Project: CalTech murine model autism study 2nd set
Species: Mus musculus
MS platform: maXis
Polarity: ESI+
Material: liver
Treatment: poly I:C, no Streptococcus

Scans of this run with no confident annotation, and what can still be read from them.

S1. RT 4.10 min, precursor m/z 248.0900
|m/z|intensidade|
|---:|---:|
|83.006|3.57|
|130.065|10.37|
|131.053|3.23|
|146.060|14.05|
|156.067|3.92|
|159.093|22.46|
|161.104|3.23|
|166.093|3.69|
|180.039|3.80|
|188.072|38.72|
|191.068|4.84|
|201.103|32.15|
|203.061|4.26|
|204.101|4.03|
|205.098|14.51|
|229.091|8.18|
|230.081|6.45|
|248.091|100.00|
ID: Ion formula probably C11H15NNaO4+.

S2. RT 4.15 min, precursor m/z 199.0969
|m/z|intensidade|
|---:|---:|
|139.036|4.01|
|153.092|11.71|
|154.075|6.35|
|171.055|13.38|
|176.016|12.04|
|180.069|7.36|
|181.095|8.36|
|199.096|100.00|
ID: Ion formula probably C10H15O4+. A better scan would help confirm this.

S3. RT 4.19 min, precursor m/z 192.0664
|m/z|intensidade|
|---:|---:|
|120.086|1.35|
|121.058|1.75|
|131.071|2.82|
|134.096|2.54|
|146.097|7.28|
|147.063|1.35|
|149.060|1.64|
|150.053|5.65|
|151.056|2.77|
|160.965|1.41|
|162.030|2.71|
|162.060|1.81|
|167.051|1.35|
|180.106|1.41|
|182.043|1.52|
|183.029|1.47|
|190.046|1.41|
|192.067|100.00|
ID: Ion formula probably C10H10NO3+. A better scan would help confirm this.

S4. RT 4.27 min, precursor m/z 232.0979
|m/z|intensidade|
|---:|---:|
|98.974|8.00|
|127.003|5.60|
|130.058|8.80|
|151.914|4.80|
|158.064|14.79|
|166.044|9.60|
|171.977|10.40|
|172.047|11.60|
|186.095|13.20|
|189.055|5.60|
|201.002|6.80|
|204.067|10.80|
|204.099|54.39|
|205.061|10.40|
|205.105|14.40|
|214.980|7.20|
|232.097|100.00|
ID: Ion formula probably C13H14NO3+. A better scan would help confirm this.

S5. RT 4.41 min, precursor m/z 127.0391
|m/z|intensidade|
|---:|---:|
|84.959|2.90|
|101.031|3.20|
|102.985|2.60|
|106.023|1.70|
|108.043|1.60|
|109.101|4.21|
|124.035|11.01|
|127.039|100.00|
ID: Composition C6H7O3+; not identified further.

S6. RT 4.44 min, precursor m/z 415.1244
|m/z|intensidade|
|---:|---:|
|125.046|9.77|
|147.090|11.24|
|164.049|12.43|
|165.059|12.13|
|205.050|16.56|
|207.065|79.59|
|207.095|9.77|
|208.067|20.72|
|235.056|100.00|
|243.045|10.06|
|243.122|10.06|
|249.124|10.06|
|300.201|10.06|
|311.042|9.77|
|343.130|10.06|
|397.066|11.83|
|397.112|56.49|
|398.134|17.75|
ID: Ranked ion formulas (unconfirmed): C19H22ClF2N2O4+ (score 0.54, explains 87%). If right, neutral C19H21ClF2N2O4, [M+H]+. Assuming C19H22ClF2N2O4+: fragment formulas: 397.112 C19H20ClF2N2O3+, 343.130 C18H22ClF2O2+, 311.042 C14H10ClF2N2O2+, 207.065 C11H11O4+, 205.050 C11H9O4+, 165.059 C6H11ClFN2+.

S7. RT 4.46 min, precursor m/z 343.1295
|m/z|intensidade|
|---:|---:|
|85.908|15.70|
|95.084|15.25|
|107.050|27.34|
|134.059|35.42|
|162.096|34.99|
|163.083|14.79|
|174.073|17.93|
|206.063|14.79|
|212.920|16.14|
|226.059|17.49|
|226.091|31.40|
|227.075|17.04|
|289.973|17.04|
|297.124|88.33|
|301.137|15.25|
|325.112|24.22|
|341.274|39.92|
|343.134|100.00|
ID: Mass differences fit CH2O2 to 297.124.

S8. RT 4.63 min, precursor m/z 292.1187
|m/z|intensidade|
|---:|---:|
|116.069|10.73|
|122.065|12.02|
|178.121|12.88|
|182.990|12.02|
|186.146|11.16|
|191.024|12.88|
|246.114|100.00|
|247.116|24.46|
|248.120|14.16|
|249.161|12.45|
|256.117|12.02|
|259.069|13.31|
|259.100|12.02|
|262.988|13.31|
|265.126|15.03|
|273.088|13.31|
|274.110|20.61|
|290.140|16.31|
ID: C15H18NO5+; most likely C15H17NO5 as [M+H]+. No structure assigned.

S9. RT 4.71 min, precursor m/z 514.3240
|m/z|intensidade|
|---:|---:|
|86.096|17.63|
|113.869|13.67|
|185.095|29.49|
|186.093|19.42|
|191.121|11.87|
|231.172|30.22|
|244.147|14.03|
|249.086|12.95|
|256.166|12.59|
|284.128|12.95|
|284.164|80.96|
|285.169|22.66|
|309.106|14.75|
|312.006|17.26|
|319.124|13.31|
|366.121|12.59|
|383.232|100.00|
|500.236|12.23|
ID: Ion formula probably C24H44N5O7+.
Annotated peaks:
- 86.096 C5H12N+
- 186.093 C12H12NO+
- 231.172 C11H23N2O3+
- 256.166 C12H22N3O3+
- 319.124 C11H19N4O7+

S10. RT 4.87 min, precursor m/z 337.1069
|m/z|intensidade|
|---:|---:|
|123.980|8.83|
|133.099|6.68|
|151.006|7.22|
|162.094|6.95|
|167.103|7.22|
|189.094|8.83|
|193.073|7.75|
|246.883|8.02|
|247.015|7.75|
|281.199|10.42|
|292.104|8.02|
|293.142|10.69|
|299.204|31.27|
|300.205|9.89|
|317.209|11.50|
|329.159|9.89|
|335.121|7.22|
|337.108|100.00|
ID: Unknown.

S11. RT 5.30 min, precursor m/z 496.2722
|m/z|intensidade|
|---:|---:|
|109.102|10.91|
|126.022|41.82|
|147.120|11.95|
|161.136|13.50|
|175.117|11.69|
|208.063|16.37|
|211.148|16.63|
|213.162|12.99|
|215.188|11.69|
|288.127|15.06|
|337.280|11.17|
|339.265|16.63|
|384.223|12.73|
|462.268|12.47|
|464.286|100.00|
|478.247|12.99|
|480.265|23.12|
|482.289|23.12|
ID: Ion formula probably C26H42NO6S+. A better scan would help confirm this.

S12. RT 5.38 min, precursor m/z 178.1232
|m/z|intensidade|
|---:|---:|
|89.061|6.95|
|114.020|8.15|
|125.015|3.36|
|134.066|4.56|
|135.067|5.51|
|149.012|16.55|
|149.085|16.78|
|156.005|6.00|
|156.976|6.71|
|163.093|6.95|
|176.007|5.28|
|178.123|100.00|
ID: Composition C11H16NO+; not identified further.

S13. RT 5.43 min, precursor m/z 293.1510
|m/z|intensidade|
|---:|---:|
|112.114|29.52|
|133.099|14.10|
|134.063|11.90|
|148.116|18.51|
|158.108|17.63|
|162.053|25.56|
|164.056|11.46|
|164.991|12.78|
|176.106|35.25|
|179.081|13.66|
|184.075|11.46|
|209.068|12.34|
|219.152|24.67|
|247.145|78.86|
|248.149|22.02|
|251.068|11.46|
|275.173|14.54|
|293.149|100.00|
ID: Ion formula probably C15H21N2O4+.

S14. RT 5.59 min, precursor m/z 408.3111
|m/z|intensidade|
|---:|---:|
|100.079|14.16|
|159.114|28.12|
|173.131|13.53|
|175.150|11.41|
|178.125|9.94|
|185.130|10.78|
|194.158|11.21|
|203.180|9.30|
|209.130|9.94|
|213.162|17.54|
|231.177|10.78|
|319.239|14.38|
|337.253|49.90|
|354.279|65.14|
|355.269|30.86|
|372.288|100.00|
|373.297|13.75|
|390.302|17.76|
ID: Ion formula probably C24H42NO4+. Another ion of the same compound would help confirm this.
Annotated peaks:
- 203.180 C15H23+
- 231.177 C16H23O+
- 337.253 C24H33O+ (loss of H9NO3)
- 354.279 C24H36NO+ (loss of 3 H2O)
- 372.288 C24H38NO2+ (loss of 2 H2O)
- 390.302 C24H40NO3+ (loss of H2O)

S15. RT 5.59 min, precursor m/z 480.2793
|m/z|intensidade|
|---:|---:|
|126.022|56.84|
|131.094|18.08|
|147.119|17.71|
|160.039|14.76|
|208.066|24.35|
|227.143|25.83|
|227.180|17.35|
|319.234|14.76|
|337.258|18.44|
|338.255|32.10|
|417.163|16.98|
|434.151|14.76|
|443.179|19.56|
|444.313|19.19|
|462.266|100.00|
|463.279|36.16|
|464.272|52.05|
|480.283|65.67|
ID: Ion formula probably C26H42NO5S+. Likely class: Steroids and steroid derivatives. Possibly formed in the source.
Annotated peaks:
- 126.022 C2H8NO3S+
- 160.039 C9H6NO2+
- 227.143 C16H19O+
- 227.180 C17H23+
- 337.258 C21H37OS+
- 462.266 C26H40NO4S+ (loss of H2O)
- 480.283 C26H42NO5S+ (precursor)
